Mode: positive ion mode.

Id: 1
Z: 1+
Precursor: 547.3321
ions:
  89.060: 100  # C4H9O2+
  133.086: 66  # C6H13O3+
  177.112: 21  # C8H17O4+
  87.045: 10  # C4H7O2+
  131.071: 5  # C6H11O3+
  107.071: 5  # C4H11O3+
  175.097: 4  # C8H15O4+
Annotation: Likely dodecaethylene glycol, OCCOCCOCCOCCOCCOCCOCCOCCOCCOCCOCCOCCO (C24H50O13, [M+H]+). (p = 0.83). It comes off at 6.2 min.
Possible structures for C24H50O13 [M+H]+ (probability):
- dodecaethylene glycol, OCCOCCOCCOCCOCCOCCOCCOCCOCCOCCOCCOCCO: 0.83
- none of these: 0.17

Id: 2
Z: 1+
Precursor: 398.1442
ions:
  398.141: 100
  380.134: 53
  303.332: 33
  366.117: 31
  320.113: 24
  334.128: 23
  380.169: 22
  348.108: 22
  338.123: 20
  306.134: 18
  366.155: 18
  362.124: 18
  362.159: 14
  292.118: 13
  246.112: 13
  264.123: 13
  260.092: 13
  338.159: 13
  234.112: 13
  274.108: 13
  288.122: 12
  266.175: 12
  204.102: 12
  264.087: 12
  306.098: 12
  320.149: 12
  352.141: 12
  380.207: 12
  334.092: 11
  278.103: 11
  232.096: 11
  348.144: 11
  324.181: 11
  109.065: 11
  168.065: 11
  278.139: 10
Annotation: Precursor loses H2O to 380.134, 2 H2O to 362.124, C2H4O2 to 338.123, CH2O2 + H2O to 334.128. Small ions: 168.065 C8H10NO3+, 109.065 C7H9O+. It comes off at 6.2 min.

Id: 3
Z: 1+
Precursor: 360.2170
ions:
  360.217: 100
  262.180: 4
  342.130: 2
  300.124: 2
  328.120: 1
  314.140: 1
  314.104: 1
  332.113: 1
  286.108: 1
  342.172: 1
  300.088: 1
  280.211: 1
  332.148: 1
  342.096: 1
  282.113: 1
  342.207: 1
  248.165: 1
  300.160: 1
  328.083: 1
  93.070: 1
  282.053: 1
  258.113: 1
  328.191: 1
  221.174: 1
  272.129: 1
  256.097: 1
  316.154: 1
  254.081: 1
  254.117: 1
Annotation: Ion formula probably C21H30NO4+. It comes off at 6.2 min.

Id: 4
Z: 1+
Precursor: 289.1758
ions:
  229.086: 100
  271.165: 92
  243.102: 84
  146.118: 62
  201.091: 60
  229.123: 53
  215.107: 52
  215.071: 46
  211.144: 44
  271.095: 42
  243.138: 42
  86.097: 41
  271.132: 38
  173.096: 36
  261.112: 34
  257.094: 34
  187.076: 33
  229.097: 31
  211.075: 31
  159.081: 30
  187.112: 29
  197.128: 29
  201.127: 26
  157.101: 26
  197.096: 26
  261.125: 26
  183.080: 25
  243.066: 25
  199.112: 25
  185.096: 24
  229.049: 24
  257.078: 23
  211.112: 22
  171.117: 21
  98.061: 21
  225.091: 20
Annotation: Ion formula C13H25N2O5+; adduct and structure open. This scan alone may not settle the call. It comes off at 6.2 min.

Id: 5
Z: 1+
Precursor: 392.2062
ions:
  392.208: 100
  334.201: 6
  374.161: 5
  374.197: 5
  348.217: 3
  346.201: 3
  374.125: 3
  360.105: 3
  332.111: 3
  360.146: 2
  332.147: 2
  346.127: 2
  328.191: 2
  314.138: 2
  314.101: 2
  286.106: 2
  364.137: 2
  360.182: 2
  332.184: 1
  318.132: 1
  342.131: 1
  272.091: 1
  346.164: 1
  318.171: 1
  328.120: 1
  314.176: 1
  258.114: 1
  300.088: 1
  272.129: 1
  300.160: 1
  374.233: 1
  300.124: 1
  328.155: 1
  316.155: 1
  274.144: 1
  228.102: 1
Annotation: Precursor loses H2O to 374.197, CO2 to 348.217, CH2O2 to 346.201, CH2O2 + H2O to 328.191. It comes off at 6.2 min.

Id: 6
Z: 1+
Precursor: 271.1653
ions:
  271.165: 100  # precursor
  211.144: 93  # C11H19N2O2+ loss of C2H4O2
  98.061: 86  # C5H8NO+
  211.112: 8
  225.091: 7
  243.102: 7
  225.127: 7
  211.075: 6
  197.096: 6
  253.086: 5
  86.097: 4  # C5H12N+
  183.081: 4
  239.139: 4  # C12H19N2O3+ loss of CH4O
Annotation: Ion formula probably C13H23N2O4+. Another ion of the same compound would help confirm this. (p = 0.83). It comes off at 6.2 min.

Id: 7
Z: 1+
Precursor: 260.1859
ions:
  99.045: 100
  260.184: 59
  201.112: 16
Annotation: Precursor loses C3H9N to 201.112. Ranked ion formulas (unconfirmed): C13H26NO4+ (42% of fragment height). Assuming C13H26NO4+: assigned ions: 201.112 C10H17O4+, 99.045 C5H7O2+. It comes off at 6.2 min.

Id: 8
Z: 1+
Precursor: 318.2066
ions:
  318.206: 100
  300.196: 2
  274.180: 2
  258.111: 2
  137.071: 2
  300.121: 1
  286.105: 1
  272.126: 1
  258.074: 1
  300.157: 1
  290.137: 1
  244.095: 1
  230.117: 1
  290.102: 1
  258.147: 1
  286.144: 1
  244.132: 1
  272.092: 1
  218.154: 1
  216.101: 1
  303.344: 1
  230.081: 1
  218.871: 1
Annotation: Ion formula probably C19H28NO3+. It comes off at 6.2 min.

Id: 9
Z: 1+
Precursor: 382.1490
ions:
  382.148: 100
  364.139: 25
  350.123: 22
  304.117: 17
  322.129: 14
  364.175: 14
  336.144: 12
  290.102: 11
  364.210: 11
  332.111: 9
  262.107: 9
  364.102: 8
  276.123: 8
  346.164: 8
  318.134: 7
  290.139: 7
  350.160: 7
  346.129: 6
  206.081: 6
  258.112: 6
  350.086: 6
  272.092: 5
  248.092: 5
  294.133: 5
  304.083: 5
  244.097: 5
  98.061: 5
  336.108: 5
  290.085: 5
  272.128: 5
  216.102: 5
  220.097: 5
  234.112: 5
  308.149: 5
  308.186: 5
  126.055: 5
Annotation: Precursor loses H2O to 364.139, CH4O to 350.123, CH2O2 to 336.144, C2H4O2 to 322.129. Small ions: 126.055 C6H8NO2+, 98.061 C5H8NO+. It comes off at 6.2 min.

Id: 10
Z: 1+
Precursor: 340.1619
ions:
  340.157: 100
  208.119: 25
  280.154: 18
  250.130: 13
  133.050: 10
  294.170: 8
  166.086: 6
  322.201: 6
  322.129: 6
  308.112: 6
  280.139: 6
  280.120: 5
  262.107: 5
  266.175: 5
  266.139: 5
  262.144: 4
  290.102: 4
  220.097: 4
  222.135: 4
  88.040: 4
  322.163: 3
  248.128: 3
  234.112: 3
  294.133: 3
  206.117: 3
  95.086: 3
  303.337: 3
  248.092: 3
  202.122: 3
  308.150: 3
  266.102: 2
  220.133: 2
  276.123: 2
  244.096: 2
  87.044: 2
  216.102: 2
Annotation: Precursor loses C5H8O4 to 208.119. Small ions: 133.050 C5H9O4+, 95.086 C7H11+, 88.040 C3H6NO2+, 87.044 C4H7O2+. It comes off at 6.3 min.

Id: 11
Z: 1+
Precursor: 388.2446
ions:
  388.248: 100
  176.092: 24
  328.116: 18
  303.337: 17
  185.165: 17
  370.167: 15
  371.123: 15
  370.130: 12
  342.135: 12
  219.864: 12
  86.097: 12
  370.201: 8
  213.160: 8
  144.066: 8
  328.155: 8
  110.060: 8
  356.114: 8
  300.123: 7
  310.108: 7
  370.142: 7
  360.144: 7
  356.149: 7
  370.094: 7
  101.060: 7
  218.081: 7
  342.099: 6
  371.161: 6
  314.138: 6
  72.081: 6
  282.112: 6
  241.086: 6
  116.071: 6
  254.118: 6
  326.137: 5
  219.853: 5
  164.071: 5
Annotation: Ion formula probably C18H34N3O6+. This scan alone may not settle the call. It comes off at 6.3 min.

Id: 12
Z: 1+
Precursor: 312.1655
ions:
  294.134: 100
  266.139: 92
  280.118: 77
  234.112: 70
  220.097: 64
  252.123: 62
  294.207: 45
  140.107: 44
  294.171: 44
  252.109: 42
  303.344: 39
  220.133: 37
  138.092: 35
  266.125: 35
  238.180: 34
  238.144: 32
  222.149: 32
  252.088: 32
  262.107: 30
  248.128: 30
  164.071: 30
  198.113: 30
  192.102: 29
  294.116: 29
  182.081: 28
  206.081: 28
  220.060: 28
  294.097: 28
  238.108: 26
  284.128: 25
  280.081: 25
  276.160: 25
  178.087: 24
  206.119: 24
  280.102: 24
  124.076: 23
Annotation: Ion formula probably C12H26NO8+. This spectrum alone may not be enough to confirm it. It comes off at 6.3 min.

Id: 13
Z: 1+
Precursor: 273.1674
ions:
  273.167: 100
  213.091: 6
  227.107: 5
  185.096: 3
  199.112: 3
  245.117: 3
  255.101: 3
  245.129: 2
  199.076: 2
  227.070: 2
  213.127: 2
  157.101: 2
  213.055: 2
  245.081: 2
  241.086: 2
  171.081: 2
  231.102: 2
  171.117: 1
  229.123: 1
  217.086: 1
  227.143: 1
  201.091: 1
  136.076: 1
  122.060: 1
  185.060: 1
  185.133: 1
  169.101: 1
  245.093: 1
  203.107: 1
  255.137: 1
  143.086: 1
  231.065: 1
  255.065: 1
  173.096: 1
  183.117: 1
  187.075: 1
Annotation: Small ions: 171.117 C13H15+, 169.101 C13H13+, 157.101 C12H13+, 143.086 C11H11+, 136.076 C8H10NO+, 122.060 C7H8NO+. Commonly read as 136.076 (tyrosine immonium), though other structures fit. It comes off at 6.3 min.

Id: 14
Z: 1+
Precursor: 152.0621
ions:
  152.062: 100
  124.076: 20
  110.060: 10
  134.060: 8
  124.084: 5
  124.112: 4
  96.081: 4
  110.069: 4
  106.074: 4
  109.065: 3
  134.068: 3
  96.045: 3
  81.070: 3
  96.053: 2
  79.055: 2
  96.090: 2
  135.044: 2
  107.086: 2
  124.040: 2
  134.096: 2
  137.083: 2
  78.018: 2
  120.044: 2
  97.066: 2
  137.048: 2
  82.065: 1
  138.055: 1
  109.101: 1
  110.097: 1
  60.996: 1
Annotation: No annotation. It comes off at 6.3 min.

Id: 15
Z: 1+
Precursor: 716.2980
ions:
  144.066: 100  # C6H10NO3+
  182.081: 72  # C9H12NO3+
  269.113: 47  # C12H17N2O5+
  255.098: 37  # C11H15N2O5+
  210.076: 35  # C10H12NO4+
  150.055: 32  # C8H8NO2+
  227.103: 19  # C10H15N2O4+
  430.182: 18  # C18H28N3O9+
  84.045: 16  # C4H6NO+
  656.278: 15  # C28H42N5O13+ loss of C2H4O2
  287.124: 14
  684.270: 13
  353.135: 13  # C16H21N2O7+
  624.251: 13  # C24H40N4O15+•
  370.161: 11  # C28H20N+
  270.098: 11  # C12H16NO6+
  209.092: 11  # C10H13N2O3+
  161.092: 10  # C6H13N2O3+
  122.060: 10  # C7H8NO+
  716.303: 7  # precursor
  304.150: 7  # C12H22N3O6+
  195.076: 6
  496.192: 6
  237.087: 5  # C11H13N2O4+
  116.071: 5  # C5H10NO2+
  338.135: 4  # C15H20N3O6+
  573.240: 4
  652.245: 4
  272.125: 4  # C11H18N3O5+
  513.218: 4  # C21H37O14+
  303.328: 4
Annotation: Ion formula probably C30H46N5O15+. (p = 0.54). It comes off at 6.3 min.

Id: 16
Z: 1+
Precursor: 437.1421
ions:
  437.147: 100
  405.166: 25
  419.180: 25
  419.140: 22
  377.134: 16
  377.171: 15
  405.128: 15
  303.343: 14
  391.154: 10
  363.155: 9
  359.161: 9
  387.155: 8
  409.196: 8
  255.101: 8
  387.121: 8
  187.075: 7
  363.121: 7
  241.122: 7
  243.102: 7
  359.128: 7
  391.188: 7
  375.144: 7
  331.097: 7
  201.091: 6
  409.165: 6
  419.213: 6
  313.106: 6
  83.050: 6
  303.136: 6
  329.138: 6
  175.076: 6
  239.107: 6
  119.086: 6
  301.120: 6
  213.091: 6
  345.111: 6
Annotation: Small ions: 119.086 C9H11+, 83.050 C5H7O+. It comes off at 6.3 min.

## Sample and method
Listed for the study as a whole: Synechococcus, environmental samples
Acquired on: Orbitrap QExactive HF
Preparation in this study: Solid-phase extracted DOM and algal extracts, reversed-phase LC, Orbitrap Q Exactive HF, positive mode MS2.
Material: mixture of algal extract and marine DOM
Study: DOM Interlab-LCMS 2021 - lab15
Keywords: DOM, Interlab Study
MassIVE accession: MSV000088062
